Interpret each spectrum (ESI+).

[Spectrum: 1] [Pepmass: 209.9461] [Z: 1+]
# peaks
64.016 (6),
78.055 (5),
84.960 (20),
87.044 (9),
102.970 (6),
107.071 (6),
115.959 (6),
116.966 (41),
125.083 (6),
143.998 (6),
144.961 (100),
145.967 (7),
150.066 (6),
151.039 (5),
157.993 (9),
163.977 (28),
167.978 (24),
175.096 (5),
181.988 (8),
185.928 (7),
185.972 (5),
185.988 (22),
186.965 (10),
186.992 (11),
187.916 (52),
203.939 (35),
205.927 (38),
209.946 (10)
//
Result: Reads as inorganic or metal-containing ion. Estimated probability 0.80. RT = 1.3 min

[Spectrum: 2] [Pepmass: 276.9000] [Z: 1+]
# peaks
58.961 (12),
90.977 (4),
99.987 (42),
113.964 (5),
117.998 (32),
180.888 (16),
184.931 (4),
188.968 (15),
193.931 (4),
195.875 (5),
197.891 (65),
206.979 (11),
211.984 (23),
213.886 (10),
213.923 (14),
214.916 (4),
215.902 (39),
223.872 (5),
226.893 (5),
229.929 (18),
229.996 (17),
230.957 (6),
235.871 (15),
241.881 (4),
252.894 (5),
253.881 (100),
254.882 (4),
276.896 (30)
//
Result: Reads as inorganic or metal-containing ion. Estimated probability 0.80. RT = 1.3 min

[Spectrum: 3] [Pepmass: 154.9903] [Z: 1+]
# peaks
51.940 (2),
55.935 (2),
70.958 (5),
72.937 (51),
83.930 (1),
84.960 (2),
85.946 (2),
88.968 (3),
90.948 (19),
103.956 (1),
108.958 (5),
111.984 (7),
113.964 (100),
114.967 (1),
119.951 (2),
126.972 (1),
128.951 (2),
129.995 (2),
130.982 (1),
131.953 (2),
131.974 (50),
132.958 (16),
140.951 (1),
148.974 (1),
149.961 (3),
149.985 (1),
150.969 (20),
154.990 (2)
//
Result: Reads as inorganic or metal-containing ion. Estimated probability 0.80. RT = 1.2 min

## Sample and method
Mass spectrometer: Q-Exactive plus
Run details: run type: blank
Project: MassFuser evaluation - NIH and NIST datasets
